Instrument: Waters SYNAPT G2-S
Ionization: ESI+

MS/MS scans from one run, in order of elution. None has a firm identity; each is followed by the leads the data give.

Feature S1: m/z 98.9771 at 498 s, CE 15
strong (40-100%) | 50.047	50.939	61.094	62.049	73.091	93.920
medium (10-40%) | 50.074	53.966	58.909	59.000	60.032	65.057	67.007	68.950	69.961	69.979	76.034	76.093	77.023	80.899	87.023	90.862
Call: Likely inorganic or metal-containing ion. This scan alone may not settle the call.

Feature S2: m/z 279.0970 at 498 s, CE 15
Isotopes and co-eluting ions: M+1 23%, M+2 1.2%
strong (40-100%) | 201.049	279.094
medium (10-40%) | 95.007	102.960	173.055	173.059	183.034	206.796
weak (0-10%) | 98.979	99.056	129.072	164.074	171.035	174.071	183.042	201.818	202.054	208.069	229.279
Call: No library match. Formula: undetermined. Precursor loses C6H6 to 201.049.

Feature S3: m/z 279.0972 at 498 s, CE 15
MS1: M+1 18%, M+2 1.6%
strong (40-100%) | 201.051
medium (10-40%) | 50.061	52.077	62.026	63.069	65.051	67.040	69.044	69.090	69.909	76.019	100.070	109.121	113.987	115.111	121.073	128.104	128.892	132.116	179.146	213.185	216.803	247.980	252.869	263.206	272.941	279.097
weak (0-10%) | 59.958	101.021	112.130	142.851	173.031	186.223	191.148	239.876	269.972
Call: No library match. Formula: undetermined. Precursor loses C6H6 to 201.051, C8H13NO5 to 76.019.

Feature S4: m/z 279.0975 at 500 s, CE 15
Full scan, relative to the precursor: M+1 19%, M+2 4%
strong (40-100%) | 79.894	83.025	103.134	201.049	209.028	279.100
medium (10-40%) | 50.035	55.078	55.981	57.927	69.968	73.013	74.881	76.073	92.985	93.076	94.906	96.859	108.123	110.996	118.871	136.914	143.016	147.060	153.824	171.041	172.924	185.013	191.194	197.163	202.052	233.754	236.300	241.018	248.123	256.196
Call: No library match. Formula: undetermined. Precursor loses C6H6 to 201.049.

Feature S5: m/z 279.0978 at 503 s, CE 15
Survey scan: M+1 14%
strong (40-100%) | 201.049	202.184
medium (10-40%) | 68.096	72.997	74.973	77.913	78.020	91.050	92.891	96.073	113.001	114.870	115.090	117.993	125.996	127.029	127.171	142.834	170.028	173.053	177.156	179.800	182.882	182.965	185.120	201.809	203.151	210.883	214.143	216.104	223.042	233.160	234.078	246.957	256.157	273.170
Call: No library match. Formula: undetermined. Precursor loses CH3NO to 234.078, C6H6 to 201.049.

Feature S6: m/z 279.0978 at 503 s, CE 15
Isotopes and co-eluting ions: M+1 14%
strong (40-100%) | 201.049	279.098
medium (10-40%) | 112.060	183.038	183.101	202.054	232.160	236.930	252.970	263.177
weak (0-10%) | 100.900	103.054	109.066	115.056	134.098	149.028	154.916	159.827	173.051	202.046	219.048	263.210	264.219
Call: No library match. Formula: undetermined. Precursor loses C6H6 to 201.049.

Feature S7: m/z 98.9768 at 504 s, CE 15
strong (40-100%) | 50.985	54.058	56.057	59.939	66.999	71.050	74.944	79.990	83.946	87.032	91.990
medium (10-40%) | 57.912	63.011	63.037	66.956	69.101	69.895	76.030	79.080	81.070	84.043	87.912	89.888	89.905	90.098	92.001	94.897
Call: Likely inorganic or metal-containing ion. This scan alone may not settle the call.

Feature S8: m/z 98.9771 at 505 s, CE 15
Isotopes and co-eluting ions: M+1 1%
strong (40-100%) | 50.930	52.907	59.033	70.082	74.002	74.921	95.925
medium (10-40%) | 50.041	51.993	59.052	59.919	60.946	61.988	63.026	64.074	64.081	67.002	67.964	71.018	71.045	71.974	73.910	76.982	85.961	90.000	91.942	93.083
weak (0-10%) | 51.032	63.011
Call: Likely inorganic or metal-containing ion. This scan alone may not settle the call.

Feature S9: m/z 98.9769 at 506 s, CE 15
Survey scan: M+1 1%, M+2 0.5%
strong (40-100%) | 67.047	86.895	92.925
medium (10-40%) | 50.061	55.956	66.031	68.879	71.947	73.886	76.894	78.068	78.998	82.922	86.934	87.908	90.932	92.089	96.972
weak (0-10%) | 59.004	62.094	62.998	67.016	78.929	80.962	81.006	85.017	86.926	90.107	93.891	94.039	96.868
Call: Likely inorganic or metal-containing ion. This scan alone may not settle the call.

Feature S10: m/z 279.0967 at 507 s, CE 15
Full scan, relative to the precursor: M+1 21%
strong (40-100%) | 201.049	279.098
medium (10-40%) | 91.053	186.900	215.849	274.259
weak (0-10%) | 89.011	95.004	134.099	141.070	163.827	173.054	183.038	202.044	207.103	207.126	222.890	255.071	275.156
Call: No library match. Formula candidates: C13H15N2O5+ (score 0.31, explains 45%). Precursor loses C6H6 to 201.049.

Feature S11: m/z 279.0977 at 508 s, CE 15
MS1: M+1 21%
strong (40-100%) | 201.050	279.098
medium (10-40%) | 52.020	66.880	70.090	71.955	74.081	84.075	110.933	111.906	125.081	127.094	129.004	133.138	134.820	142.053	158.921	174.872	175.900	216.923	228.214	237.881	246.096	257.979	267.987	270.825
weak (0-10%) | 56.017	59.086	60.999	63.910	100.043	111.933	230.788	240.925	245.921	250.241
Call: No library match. Formula: undetermined. Precursor loses C6H6 to 201.050.

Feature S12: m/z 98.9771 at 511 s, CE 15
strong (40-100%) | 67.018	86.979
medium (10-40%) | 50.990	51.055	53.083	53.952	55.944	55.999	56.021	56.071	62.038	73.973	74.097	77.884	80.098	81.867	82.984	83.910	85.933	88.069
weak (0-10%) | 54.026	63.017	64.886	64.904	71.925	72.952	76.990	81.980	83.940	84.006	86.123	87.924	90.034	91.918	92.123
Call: Likely inorganic or metal-containing ion. This scan alone may not settle the call. The spectrum may be mixed.

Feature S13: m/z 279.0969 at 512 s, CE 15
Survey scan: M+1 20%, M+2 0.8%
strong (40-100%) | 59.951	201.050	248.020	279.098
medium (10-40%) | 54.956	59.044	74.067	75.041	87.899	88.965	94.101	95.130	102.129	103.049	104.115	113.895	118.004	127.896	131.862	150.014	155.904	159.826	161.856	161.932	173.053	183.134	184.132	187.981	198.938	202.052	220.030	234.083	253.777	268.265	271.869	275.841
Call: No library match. Formula: undetermined. Precursor loses C6H6 to 201.050.

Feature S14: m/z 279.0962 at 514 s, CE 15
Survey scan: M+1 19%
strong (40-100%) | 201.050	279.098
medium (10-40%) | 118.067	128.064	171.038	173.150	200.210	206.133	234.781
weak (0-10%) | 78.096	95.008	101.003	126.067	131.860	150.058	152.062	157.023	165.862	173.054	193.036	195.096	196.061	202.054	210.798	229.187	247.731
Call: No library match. Formula: undetermined. Precursor loses C6H6 to 201.050.

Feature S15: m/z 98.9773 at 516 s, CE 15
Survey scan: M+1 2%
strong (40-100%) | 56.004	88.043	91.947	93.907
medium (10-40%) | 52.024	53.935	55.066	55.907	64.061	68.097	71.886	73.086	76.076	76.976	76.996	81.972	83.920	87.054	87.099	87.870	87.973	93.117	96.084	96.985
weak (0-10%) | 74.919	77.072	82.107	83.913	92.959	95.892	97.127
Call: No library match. Formula: undetermined.

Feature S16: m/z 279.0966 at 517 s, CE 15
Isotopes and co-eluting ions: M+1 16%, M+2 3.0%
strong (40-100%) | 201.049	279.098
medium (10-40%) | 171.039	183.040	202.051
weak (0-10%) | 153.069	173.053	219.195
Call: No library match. Formula candidates: C13H15N2O5+ (score 0.66, explains 74%). Top candidate: [M+H]+ of C13H14N2O5. Under C13H15N2O5+: main product ions: 201.049 C7H9N2O5+, 183.040 C7H7N2O4+, 173.053 C6H9N2O4+, 171.039 C6H7N2O4+, 153.069 C12H9+. Precursor loses C6H6 to 201.049.
